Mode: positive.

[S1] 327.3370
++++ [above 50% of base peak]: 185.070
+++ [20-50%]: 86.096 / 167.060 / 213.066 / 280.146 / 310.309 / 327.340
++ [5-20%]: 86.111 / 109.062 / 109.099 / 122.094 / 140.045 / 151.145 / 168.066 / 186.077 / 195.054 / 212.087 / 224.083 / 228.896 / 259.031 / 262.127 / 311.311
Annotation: The ion is C20H43N2O+. A better scan would help confirm this. Some main peaks are unassigned, so the spectrum may be mixed. Retention 6.1 min.

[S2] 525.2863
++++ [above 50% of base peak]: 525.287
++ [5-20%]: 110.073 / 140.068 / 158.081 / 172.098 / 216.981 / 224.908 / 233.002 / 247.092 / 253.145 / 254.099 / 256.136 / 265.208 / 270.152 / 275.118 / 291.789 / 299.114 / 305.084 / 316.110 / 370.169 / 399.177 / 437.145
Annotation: Tentative composition C22H47NaO10P+. This ion alone may not settle the call. Retention 6.6 min.

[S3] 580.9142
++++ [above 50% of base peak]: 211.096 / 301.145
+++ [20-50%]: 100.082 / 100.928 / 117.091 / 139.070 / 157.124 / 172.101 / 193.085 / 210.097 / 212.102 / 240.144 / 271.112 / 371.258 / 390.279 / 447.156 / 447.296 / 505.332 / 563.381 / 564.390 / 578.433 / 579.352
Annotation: By mass alone: 157.124 C9H17O2+. Retention 8.1 min.

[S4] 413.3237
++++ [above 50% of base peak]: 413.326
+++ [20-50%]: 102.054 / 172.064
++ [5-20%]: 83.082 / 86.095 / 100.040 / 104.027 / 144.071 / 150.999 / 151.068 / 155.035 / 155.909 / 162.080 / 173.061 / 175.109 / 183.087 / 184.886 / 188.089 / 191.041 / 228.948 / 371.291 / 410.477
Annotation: By mass alone: 102.054 C4H8NO2+, 100.040 C4H6NO2+, 86.095 C5H12N+. Retention 8.4 min.

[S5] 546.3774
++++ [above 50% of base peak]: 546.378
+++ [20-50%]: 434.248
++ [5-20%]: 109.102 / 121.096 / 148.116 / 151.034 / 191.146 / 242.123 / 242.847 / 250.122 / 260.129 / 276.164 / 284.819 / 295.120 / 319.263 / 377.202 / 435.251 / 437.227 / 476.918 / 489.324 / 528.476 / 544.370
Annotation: By mass alone: 121.096 C4H13N2O2+, 109.102 C8H13+. Retention 8.7 min.

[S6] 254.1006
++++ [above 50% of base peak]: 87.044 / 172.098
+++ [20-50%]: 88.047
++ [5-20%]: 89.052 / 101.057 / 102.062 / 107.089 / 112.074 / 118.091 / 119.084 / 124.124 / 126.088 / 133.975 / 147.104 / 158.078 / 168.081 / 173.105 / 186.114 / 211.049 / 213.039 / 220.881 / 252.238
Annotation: [M+Na]+ of C10H17NO5; best candidate, uncertain: 2-[acetyl(2-acetyloxyethyl)amino]ethyl acetate, CC(=O)OCCN(CCOC(C)=O)C(C)=O. A better scan would help confirm this. Retention 9.7 min.
Peak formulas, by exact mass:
  m/z 87.044 C4H7O2+
  m/z 126.088 C5H13NNaO+
  m/z 158.078 C5H13NNaO3+ (loss of C5H4O2)
  m/z 172.098 C8H14NO3+ (loss of C2H3NaO2)
  m/z 186.114 C9H16NO3+ (loss of CHNaO2)
Structure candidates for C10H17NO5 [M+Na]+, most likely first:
  2-[acetyl(2-acetyloxyethyl)amino]ethyl acetate, CC(=O)OCCN(CCOC(C)=O)C(C)=O 58%
  something else 42%

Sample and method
Source given for the study: environmental samples
Acquired on: maXis
Preparation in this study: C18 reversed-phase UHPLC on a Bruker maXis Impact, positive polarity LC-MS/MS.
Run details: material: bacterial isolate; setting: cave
Data set: Cave Bacteria Metabolic Profiling
